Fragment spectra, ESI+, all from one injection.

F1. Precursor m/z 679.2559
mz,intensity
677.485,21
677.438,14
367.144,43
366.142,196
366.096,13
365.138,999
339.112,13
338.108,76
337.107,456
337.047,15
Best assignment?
No confident match or formula. tR 9.9 min.

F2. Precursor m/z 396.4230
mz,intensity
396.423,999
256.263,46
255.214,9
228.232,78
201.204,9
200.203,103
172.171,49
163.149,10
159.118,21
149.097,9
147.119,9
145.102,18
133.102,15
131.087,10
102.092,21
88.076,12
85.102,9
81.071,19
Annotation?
Low-mass fragments fit 145.102 C11H13+, 102.092 C5H12NO+. tR 10.3 min.

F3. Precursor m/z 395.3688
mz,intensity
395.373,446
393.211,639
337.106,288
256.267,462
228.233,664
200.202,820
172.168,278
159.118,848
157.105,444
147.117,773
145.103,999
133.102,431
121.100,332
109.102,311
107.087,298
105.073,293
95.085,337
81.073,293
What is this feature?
Low-mass fragments fit 147.117 C11H15+, 95.085 C7H11+. tR 10.3 min.

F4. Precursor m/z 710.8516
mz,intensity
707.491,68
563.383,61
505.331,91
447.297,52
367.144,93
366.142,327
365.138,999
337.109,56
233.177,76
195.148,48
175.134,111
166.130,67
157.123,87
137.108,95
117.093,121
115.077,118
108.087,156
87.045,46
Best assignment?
Low-mass fragments fit 157.123 C9H17O2+, 137.108 C8H13N2+. tR 9.6 min.

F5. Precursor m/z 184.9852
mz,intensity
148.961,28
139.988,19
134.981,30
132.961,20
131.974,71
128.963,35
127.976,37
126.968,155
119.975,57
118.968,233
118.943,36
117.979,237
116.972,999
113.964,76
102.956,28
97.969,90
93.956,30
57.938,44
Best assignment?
Likely inorganic or metal-containing ion. Confidence 0.80. tR 12.2 min.

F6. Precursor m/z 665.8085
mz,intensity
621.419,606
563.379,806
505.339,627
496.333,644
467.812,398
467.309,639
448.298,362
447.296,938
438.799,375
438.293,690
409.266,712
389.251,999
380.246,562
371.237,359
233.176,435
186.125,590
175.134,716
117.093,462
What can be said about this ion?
No confident match or formula. tR 11.2 min.

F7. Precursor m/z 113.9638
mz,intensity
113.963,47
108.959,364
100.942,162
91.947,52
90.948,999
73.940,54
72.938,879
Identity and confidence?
Probably not a sample metabolite as such: iron adduct ion, FeC2H4NO+. Confidence 0.97. tR 12.4 min.

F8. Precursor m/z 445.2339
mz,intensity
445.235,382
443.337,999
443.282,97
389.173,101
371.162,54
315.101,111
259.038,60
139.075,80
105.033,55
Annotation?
Neutral losses: C4H8 to 389.173. Low-mass fragments fit 139.075 C8H11O2+. tR 10.4 min.

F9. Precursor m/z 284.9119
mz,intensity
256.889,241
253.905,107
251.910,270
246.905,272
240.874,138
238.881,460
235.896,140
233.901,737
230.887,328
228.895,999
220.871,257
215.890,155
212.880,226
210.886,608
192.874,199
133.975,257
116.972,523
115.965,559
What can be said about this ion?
Likely inorganic or metal-containing ion. Confidence 0.80. tR 11.4 min.

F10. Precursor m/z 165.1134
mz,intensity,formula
165.115,124,precursor
163.101,241,
149.092,140,
148.087,999,C8H10N3+
147.092,342,
132.067,94,
125.083,233,
124.088,815,C6H10N3+
123.081,272,
122.075,89,
121.087,130,
120.080,135,
110.081,116,
109.076,208,C6H9N2+
107.063,250,
106.065,101,C7H8N+
95.061,152,C5H7N2+
83.061,654,C4H7N2+
Annotation?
Composition C8H13N4+; not identified further. This scan alone may not settle the call. Confidence 0.94. tR 12.2 min.

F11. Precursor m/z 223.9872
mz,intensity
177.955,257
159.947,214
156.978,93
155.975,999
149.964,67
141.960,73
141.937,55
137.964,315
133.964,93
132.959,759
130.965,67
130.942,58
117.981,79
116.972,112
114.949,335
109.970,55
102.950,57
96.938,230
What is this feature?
Likely inorganic or metal-containing ion. Confidence 0.80. tR 12.1 min.

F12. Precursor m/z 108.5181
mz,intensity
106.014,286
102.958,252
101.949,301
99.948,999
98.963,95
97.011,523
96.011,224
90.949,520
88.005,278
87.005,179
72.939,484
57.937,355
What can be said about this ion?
Likely inorganic or metal-containing ion. This scan alone may not settle the call. Confidence 0.78. tR 12.2 min.

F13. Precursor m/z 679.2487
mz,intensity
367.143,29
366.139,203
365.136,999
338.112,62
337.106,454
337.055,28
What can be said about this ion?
Ranked ion formulas (unconfirmed): C27H43N4O14S+ 0.11. tR 11.9 min.

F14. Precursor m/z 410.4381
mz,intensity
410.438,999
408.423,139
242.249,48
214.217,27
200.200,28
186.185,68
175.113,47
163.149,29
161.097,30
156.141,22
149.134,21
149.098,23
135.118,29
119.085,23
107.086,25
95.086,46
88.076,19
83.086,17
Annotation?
Low-mass fragments fit 119.085 C9H11+, 107.086 C8H11+, 95.086 C7H11+, 88.076 C4H10NO+. tR 10.6 min.

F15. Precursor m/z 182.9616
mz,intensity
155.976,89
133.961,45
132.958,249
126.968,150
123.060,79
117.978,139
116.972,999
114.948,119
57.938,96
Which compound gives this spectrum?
Likely inorganic or metal-containing ion. Confidence 0.80. tR 12.1 min.

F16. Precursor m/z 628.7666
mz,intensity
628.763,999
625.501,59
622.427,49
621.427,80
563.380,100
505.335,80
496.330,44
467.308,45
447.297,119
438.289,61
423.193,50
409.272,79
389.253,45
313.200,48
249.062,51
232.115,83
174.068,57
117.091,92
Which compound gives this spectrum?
Low-mass fragments fit 117.091 C6H13O2+. tR 10.7 min.

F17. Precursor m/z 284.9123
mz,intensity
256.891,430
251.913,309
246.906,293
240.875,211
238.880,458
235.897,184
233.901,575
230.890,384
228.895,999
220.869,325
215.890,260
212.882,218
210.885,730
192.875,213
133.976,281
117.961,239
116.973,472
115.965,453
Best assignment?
Likely inorganic or metal-containing ion. Confidence 0.80. tR 10.8 min.

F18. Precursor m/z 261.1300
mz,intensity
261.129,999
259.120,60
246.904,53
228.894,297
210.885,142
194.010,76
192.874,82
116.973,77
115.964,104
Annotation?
Likely inorganic or metal-containing ion. This scan alone may not settle the call. Confidence 0.74. tR 12.0 min.

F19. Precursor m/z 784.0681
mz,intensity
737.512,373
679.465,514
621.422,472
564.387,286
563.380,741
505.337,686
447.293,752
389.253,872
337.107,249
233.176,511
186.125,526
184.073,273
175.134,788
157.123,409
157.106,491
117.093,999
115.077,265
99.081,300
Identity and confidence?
Low-mass fragments fit 157.123 C9H17O2+, 99.081 C6H11O+. tR 9.6 min.

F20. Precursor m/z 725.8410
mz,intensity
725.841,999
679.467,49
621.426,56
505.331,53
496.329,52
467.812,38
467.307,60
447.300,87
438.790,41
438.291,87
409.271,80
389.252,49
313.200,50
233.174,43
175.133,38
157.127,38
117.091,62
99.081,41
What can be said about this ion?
Low-mass fragments fit 117.091 C6H13O2+, 99.081 C6H11O+. tR 9.5 min.

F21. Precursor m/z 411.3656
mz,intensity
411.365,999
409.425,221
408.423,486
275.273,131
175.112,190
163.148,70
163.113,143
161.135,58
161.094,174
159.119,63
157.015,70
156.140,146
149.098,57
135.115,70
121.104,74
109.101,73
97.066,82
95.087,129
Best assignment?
Low-mass fragments fit 163.148 C12H19+, 109.101 C8H13+. tR 10.5 min.

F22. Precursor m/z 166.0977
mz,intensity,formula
166.098,24,precursor
164.124,26,
164.107,18,
164.085,20,
149.109,14,
149.073,20,
148.087,61,C8H10N3+
147.093,18,
136.094,16,
134.072,15,
125.088,144,
124.087,999,C6H10N3+
123.092,37,
122.084,23,
107.059,45,C6H7N2+
106.064,17,
95.062,16,
83.061,124,C4H7N2+
Identity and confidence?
Likely formula C8H11N3O ([M+H]+, ion C8H12N3O+). This scan alone may not settle the call. Confidence 0.83. tR 12.1 min.

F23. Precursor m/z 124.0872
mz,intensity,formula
124.087,999,precursor
122.097,85,
121.089,34,
108.067,24,
107.062,107,
106.065,38,
105.045,26,
95.058,29,
83.061,361,C4H7N2+
80.055,30,
67.043,26,
Best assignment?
Tentative composition C6H10N3+. This scan alone may not settle the call. Confidence 0.86. tR 12.2 min.

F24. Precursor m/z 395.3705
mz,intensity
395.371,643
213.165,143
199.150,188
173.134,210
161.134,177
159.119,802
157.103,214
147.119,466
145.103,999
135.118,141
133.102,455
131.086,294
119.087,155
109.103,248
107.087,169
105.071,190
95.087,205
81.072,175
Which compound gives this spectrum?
Not annotated. tR 9.3 min.

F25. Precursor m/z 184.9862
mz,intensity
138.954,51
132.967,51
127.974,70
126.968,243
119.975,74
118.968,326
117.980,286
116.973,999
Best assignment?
Likely inorganic or metal-containing ion. Confidence 0.80. tR 11.5 min.

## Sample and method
Organism: Homo sapiens
Acquired on: maXis
Preparation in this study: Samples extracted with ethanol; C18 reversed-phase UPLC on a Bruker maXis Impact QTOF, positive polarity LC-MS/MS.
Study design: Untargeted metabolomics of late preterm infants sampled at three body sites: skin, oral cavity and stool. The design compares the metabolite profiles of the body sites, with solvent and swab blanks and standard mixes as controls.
Clinical group: healthy late preterm infant
Method: C18 RP-UPLC maXis Impact positive mode
Material: feces
